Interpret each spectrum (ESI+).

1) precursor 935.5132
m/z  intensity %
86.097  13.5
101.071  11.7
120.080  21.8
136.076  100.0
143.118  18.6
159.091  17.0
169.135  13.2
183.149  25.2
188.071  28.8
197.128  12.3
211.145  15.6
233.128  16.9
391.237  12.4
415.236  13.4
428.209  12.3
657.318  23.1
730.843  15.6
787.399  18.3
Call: Fragments with one fitting formula: 143.118 C7H15N2O+, 136.076 C8H10NO+, 101.071 C4H9N2O+, 86.097 C5H12N+. tR 5.2 min.

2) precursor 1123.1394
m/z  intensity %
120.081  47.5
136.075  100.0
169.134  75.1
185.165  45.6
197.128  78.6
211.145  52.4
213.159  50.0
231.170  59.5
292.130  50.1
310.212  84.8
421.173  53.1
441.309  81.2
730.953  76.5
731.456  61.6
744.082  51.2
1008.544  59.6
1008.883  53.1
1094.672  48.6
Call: Fragments with one fitting formula: 169.134 C9H17N2O+, 136.075 C8H10NO+, 120.081 C8H10N+. tR 5.2 min.

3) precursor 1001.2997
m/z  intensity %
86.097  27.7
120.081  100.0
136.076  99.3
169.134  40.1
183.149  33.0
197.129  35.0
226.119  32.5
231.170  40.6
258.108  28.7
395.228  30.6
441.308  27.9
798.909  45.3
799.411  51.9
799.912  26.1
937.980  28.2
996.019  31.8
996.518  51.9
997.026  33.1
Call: Fragments with one fitting formula: 169.134 C9H17N2O+, 136.076 C8H10NO+, 120.081 C8H10N+. tR 5.2 min.

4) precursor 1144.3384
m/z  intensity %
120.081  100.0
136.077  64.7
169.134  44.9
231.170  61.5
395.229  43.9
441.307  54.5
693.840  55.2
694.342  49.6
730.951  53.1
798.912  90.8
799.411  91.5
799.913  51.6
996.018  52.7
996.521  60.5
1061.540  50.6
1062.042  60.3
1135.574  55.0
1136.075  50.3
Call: Fragments with one fitting formula: 169.134 C9H17N2O+, 120.081 C8H10N+. tR 5.3 min.

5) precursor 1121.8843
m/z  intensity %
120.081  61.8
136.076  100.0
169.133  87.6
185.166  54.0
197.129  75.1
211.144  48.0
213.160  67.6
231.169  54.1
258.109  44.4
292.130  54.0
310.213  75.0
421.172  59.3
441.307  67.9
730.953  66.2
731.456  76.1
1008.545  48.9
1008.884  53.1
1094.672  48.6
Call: Fragments with one fitting formula: 169.133 C9H17N2O+, 136.076 C8H10NO+, 120.081 C8H10N+. tR 5.2 min.

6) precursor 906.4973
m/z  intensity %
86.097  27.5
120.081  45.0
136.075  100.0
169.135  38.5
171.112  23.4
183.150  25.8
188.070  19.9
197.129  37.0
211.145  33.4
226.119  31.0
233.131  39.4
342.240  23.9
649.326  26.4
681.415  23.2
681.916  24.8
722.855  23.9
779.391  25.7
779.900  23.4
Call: Fragments with one fitting formula: 120.081 C8H10N+, 86.097 C5H12N+. tR 5.3 min.

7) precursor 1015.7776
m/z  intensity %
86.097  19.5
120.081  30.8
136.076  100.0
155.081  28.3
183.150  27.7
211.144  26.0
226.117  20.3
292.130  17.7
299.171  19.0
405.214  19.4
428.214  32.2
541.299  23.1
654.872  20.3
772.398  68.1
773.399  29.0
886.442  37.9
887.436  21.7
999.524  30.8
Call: Fragments with one fitting formula: 155.081 C7H11N2O2+, 136.076 C8H10NO+, 120.081 C8H10N+, 86.097 C5H12N+. tR 5.1 min.

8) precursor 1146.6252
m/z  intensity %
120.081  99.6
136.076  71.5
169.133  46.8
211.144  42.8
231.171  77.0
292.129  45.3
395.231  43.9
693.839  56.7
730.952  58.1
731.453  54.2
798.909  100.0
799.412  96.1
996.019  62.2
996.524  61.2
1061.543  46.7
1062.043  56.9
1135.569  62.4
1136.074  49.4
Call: Fragments with one fitting formula: 169.133 C9H17N2O+, 136.076 C8H10NO+, 120.081 C8H10N+. tR 5.2 min.

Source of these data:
Source given for the study: food fermentation metagenome
Acquired on: maXis
Material: yogurt (milk with yogurt culture)
Extract: ethanol
Treatment: fermented with yogurt culture
Method: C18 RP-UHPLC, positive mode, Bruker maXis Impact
Study: Qiime2 Metabolomics Plugin - Tutorial - Longitudinal Data
Repository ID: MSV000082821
